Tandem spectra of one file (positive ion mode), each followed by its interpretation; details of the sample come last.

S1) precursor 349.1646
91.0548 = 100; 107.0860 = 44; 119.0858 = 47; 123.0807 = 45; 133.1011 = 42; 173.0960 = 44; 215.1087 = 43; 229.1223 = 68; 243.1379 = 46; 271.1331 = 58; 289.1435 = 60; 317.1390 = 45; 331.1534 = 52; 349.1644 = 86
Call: Likely formula C19H24O6 ([M+H]+, ion C19H25O6+). RT = 525 s.
Assigned peaks: 91.0548 C7H7+; 107.0860 C8H11+; 119.0858 C9H11+; 173.0960 C12H13O+; 229.1223 C15H17O2+; 243.1379 C16H19O2+; 271.1331 C17H19O3+; 289.1435 C17H21O4+; 317.1390 C18H21O5+; 349.1644 precursor
Candidates for C19H24O6 [M+H]+, with the chance of each: 0.08 COC(=O)C1C2C3(CCC(O)C2(C)C(=O)O3)C2CCC3CC12CC3=O; 0.06 CC(C)C1OC(=O)C=C2C3(C)CCC(O)C4(C)C(=O)OC(C34)C3OC213; 0.86 something else

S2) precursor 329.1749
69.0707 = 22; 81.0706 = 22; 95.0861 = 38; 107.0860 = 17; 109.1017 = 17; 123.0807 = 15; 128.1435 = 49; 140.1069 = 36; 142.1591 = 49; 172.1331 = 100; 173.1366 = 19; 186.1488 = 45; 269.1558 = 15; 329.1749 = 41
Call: Ion formula probably C20H25O4+. RT = 528 s

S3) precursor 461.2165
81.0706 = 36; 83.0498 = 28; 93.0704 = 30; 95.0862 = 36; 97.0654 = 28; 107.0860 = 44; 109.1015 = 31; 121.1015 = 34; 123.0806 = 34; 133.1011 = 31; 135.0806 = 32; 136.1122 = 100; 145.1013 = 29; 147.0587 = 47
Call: Likely formula C25H32O8 ([M+H]+, ion C25H33O8+). RT = 532 s.
Assigned peaks: 81.0706 C6H9+; 83.0498 C5H7O+; 93.0704 C7H9+; 95.0862 C7H11+; 97.0654 C6H9O+; 107.0860 C8H11+; 109.1015 C8H13+; 135.0806 C9H11O+; 145.1013 C11H13+

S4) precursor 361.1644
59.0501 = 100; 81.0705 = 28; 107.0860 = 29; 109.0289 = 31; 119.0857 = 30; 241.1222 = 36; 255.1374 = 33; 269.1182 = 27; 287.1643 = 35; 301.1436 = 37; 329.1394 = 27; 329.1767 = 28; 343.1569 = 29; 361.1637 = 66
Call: Likely formula C20H24O6 ([M+H]+, ion C20H25O6+). RT = 533 s.
Assigned peaks: 59.0501 C3H7O+; 81.0705 C6H9+; 107.0860 C8H11+; 109.0289 C6H5O2+; 119.0857 C9H11+; 241.1222 C16H17O2+; 269.1182 C17H17O3+; 287.1643 C18H23O3+; 301.1436 C18H21O4+; 329.1394 C19H21O5+; 361.1637 precursor

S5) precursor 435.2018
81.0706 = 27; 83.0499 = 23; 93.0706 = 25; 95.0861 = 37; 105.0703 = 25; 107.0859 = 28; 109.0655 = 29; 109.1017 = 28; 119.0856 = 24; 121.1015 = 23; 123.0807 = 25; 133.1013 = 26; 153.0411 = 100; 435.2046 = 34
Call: Ion formula probably C23H31O8+. RT = 548 s.
Assigned peaks: 81.0706 C6H9+; 83.0499 C5H7O+; 93.0706 C7H9+; 95.0861 C7H11+; 105.0703 C8H9+; 107.0859 C8H11+; 109.0655 C7H9O+; 109.1017 C8H13+; 119.0856 C9H11+; 435.2046 precursor

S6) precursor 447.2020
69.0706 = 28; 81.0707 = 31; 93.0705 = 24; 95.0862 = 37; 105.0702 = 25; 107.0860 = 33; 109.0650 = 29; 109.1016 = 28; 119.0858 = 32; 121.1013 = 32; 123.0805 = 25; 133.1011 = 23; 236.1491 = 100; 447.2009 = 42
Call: Composition C24H31O8+; not identified further. RT = 557 s.
Assigned peaks: 69.0706 C5H9+; 81.0707 C6H9+; 93.0705 C7H9+; 95.0862 C7H11+; 105.0702 C8H9+; 107.0860 C8H11+; 109.0650 C7H9O+; 109.1016 C8H13+; 119.0858 C9H11+; 447.2009 precursor

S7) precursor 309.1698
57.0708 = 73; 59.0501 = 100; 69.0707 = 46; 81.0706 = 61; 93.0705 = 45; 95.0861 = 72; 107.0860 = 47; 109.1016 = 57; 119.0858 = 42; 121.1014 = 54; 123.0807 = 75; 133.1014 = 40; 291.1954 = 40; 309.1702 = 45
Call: Likely formula C17H24O5 ([M+H]+, ion C17H25O5+). RT = 584 s.
Assigned peaks: 57.0708 C4H9+; 59.0501 C3H7O+; 69.0707 C5H9+; 81.0706 C6H9+; 93.0705 C7H9+; 95.0861 C7H11+; 107.0860 C8H11+; 109.1016 C8H13+; 119.0858 C9H11+; 309.1702 precursor

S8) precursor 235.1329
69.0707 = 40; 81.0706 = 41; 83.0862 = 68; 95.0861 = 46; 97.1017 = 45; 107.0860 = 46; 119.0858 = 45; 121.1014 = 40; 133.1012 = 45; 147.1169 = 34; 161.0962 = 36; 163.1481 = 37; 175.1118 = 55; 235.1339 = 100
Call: Likely formula C14H18O3 ([M+H]+, ion C14H19O3+). RT = 611 s.
Assigned peaks: 69.0707 C5H9+; 81.0706 C6H9+; 83.0862 C6H11+; 95.0861 C7H11+; 97.1017 C7H13+; 107.0860 C8H11+; 119.0858 C9H11+; 147.1169 C11H15+; 161.0962 C11H13O+; 163.1481 C12H19+; 175.1118 C12H15O+; 235.1339 precursor

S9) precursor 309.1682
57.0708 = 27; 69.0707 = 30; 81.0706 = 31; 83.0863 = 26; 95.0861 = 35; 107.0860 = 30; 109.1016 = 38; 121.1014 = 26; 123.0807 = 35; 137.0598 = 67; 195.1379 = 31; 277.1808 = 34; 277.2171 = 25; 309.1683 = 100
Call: Ion formula probably C15H26NaO5+. Another ion of the same compound would help confirm this. RT = 632 s.
Assigned peaks: 57.0708 C4H9+; 69.0707 C5H9+; 81.0706 C6H9+; 83.0863 C6H11+; 95.0861 C7H11+; 107.0860 C8H11+; 109.1016 C8H13+; 137.0598 C8H9O2+; 195.1379 C12H19O2+; 309.1683 precursor

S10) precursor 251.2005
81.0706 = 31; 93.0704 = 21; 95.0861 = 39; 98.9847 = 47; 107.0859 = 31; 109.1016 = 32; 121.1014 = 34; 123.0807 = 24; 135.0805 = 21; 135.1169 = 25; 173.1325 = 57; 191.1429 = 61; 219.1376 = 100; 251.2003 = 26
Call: Composition C16H27O2+; not identified further. RT = 641 s.
Assigned peaks: 81.0706 C6H9+; 93.0704 C7H9+; 95.0861 C7H11+; 107.0859 C8H11+; 109.1016 C8H13+; 135.0805 C9H11O+; 135.1169 C10H15+; 173.1325 C13H17+; 191.1429 C13H19O+; 251.2003 precursor

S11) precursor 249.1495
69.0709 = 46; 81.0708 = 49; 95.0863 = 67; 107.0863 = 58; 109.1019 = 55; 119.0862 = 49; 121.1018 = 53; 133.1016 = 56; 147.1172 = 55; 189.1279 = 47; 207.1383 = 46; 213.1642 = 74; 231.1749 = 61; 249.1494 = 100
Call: Likely formula C15H20O3 ([M+H]+, ion C15H21O3+). RT = 675 s.
Assigned peaks: 69.0709 C5H9+; 81.0708 C6H9+; 95.0863 C7H11+; 107.0863 C8H11+; 109.1019 C8H13+; 119.0862 C9H11+; 147.1172 C11H15+; 189.1279 C13H17O+; 207.1383 C13H19O2+; 249.1494 precursor

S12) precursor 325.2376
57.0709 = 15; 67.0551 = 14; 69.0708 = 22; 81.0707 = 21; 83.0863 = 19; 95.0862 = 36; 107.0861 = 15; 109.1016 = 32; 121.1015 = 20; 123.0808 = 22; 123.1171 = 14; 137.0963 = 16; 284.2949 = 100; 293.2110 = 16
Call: Ion formula probably C19H33O4+. RT = 696 s.
Assigned peaks: 57.0709 C4H9+; 67.0551 C5H7+; 69.0708 C5H9+; 81.0707 C6H9+; 83.0863 C6H11+; 95.0862 C7H11+; 107.0861 C8H11+; 109.1016 C8H13+; 123.1171 C9H15+; 137.0963 C9H13O+; 293.2110 C18H29O3+

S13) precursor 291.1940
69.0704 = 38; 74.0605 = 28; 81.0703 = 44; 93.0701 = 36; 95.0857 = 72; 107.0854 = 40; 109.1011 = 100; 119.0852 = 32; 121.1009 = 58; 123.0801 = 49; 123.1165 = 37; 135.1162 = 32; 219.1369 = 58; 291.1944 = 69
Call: By mass alone: 109.1011 C8H13+, 107.0854 C8H11+, 95.0857 C7H11+, 93.0701 C7H9+, 81.0703 C6H9+, 74.0605 C3H8NO+, 69.0704 C5H9+. RT = 707 s

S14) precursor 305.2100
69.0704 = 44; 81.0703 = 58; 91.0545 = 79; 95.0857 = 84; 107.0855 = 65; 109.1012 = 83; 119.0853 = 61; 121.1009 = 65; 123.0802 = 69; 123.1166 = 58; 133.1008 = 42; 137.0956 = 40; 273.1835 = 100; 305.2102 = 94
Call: Composition C19H29O3+; not identified further. RT = 709 s.
Assigned peaks: 69.0704 C5H9+; 81.0703 C6H9+; 91.0545 C7H7+; 95.0857 C7H11+; 107.0855 C8H11+; 109.1012 C8H13+; 119.0853 C9H11+; 123.1166 C9H15+; 137.0956 C9H13O+; 305.2102 precursor

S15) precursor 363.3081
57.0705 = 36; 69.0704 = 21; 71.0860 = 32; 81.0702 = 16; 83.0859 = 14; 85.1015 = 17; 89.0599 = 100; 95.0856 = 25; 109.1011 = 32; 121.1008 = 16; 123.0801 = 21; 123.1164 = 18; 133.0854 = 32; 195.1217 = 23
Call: By mass alone: 109.1011 C8H13+, 95.0856 C7H11+, 89.0599 C4H9O2+, 85.1015 C6H13+, 83.0859 C6H11+, 81.0702 C6H9+, 71.0860 C5H11+, 69.0704 C5H9+, 57.0705 C4H9+. Commonly read as 89.0599 (polyethylene glycol unit), though other structures fit. RT = 722 s

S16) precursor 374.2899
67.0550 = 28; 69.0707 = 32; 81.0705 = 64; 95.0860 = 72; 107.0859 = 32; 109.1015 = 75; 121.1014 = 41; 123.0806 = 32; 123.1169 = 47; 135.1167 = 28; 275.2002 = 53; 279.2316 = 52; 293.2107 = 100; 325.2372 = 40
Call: Likely formula C20H36O5 ([M+NH4]+, ion C20H40NO5+). RT = 730 s.
Assigned peaks: 67.0550 C5H7+; 69.0707 C5H9+; 81.0705 C6H9+; 95.0860 C7H11+; 107.0859 C8H11+; 109.1015 C8H13+; 123.1169 C9H15+; 135.1167 C10H15+; 325.2372 C19H33O4+

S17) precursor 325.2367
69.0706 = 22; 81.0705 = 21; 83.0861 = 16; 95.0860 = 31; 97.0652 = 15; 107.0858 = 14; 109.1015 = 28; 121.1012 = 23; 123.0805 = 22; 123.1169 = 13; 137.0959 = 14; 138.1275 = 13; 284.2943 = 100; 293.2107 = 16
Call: Ion formula probably C19H33O4+. RT = 736 s.
Assigned peaks: 69.0706 C5H9+; 81.0705 C6H9+; 83.0861 C6H11+; 95.0860 C7H11+; 97.0652 C6H9O+; 107.0858 C8H11+; 109.1015 C8H13+; 123.1169 C9H15+; 137.0959 C9H13O+

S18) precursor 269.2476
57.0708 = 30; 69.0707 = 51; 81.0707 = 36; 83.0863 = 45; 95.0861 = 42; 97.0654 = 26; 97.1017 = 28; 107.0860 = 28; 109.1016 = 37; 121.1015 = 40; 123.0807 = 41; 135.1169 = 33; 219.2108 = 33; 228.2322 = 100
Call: Composition C17H33O2+; not identified further. RT = 749 s.
Assigned peaks: 57.0708 C4H9+; 69.0707 C5H9+; 81.0707 C6H9+; 83.0863 C6H11+; 95.0861 C7H11+; 97.0654 C6H9O+; 97.1017 C7H13+; 107.0860 C8H11+; 109.1016 C8H13+; 135.1169 C10H15+; 219.2108 C16H27+

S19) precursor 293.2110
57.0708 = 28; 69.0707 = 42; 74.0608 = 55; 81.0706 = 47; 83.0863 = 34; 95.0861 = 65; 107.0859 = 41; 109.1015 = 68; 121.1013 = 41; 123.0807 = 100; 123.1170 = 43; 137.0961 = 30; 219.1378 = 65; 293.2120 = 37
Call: Ion formula probably C18H29O3+. RT = 751 s.
Assigned peaks: 57.0708 C4H9+; 69.0707 C5H9+; 81.0706 C6H9+; 83.0863 C6H11+; 95.0861 C7H11+; 107.0859 C8H11+; 109.1015 C8H13+; 123.1170 C9H15+; 137.0961 C9H13O+; 219.1378 C14H19O2+; 293.2120 precursor

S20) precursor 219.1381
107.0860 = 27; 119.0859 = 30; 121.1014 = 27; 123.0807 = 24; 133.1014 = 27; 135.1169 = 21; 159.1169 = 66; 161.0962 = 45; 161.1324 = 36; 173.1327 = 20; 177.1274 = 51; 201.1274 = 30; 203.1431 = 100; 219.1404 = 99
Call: Composition C14H19O2+; not identified further. RT = 779 s.
Assigned peaks: 107.0860 C8H11+; 119.0859 C9H11+; 135.1169 C10H15+; 159.1169 C12H15+; 161.0962 C11H13O+; 161.1324 C12H17+; 173.1327 C13H17+; 177.1274 C12H17O+; 201.1274 C14H17O+; 219.1404 precursor

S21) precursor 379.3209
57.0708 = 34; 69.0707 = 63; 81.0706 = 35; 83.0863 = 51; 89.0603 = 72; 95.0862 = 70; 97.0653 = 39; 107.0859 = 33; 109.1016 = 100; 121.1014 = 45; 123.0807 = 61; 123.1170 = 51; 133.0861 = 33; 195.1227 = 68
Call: Ion formula probably C24H43O3+. RT = 791 s.
Assigned peaks: 57.0708 C4H9+; 69.0707 C5H9+; 81.0706 C6H9+; 83.0863 C6H11+; 95.0862 C7H11+; 97.0653 C6H9O+; 107.0859 C8H11+; 109.1016 C8H13+; 123.1170 C9H15+

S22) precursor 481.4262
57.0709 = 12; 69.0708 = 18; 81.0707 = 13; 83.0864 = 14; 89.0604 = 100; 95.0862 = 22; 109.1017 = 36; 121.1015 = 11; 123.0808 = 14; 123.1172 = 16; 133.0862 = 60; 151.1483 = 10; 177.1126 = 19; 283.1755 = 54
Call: By mass alone: 151.1483 C11H19+, 123.1172 C9H15+, 109.1017 C8H13+, 95.0862 C7H11+, 89.0604 C4H9O2+, 83.0864 C6H11+, 81.0707 C6H9+. Commonly read as 89.0604 (polyethylene glycol unit), though other structures fit. RT = 794 s

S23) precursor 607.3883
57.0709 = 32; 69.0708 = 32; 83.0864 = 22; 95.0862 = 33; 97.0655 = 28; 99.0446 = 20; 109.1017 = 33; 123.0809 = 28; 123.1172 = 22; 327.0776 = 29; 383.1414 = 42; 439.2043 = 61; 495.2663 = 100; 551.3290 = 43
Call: By mass alone: 123.1172 C9H15+, 109.1017 C8H13+, 99.0446 C5H7O2+, 97.0655 C6H9O+, 95.0862 C7H11+, 83.0864 C6H11+. RT = 794 s

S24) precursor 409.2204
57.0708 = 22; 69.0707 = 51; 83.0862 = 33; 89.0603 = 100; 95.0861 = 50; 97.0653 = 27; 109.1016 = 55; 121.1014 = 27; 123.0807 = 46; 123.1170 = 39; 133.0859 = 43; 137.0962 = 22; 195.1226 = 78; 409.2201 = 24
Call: Likely formula C20H34O7 ([M+Na]+, ion C20H34NaO7+). RT = 796 s.
Assigned peaks: 57.0708 C4H9+; 69.0707 C5H9+; 83.0862 C6H11+; 89.0603 C4H9O2+; 95.0861 C7H11+; 97.0653 C6H9O+; 109.1016 C8H13+; 123.1170 C9H15+; 137.0962 C9H13O+; 195.1226 C8H19O5+; 409.2201 precursor

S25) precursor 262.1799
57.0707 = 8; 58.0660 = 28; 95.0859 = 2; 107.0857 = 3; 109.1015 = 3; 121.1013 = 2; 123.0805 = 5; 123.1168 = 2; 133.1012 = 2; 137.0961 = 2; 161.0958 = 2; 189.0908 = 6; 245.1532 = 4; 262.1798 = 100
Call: Ion formula probably C16H24NO2+. This scan alone may not settle the call. RT = 807 s.
Assigned peaks: 57.0707 C4H9+; 58.0660 C3H8N+; 95.0859 C7H11+; 107.0857 C8H11+; 109.1015 C8H13+; 123.1168 C9H15+; 137.0961 C9H13O+; 161.0958 C11H13O+; 189.0908 C12H13O2+; 262.1798 precursor

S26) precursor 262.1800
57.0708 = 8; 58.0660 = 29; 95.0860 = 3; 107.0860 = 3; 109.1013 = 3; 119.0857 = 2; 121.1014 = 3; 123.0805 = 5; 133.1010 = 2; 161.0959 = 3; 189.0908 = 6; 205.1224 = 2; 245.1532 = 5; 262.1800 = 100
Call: Likely formula C16H23NO2 ([M+H]+, ion C16H24NO2+). RT = 841 s.
Assigned peaks: 57.0708 C4H9+; 58.0660 C3H8N+; 95.0860 C7H11+; 107.0860 C8H11+; 109.1013 C8H13+; 119.0857 C9H11+; 161.0959 C11H13O+; 189.0908 C12H13O2+; 205.1224 C13H17O2+; 262.1800 precursor

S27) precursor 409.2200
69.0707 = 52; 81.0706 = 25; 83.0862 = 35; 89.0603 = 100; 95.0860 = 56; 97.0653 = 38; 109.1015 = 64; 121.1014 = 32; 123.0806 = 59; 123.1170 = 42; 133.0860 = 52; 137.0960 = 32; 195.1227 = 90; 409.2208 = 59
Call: Likely formula C20H34O7 ([M+Na]+, ion C20H34NaO7+). RT = 843 s.
Assigned peaks: 69.0707 C5H9+; 81.0706 C6H9+; 83.0862 C6H11+; 89.0603 C4H9O2+; 95.0860 C7H11+; 97.0653 C6H9O+; 109.1015 C8H13+; 123.1170 C9H15+; 137.0960 C9H13O+; 195.1227 C8H19O5+; 409.2208 precursor

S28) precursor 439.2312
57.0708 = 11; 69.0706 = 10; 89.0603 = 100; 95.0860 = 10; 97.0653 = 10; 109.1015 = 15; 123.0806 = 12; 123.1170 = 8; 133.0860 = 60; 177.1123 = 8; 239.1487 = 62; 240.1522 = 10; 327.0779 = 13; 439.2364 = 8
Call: Likely formula C21H36O8 ([M+Na]+, ion C21H36NaO8+). RT = 848 s.
Assigned peaks: 57.0708 C4H9+; 69.0706 C5H9+; 89.0603 C4H9O2+; 95.0860 C7H11+; 97.0653 C6H9O+; 109.1015 C8H13+; 123.1170 C9H15+; 177.1123 C8H17O4+; 439.2364 precursor

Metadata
Source given for the study: environmental samples
Method: laboratory 12
Material: algae extract 15% in marine DOM
Extract: PPL solid-phase extraction
Project: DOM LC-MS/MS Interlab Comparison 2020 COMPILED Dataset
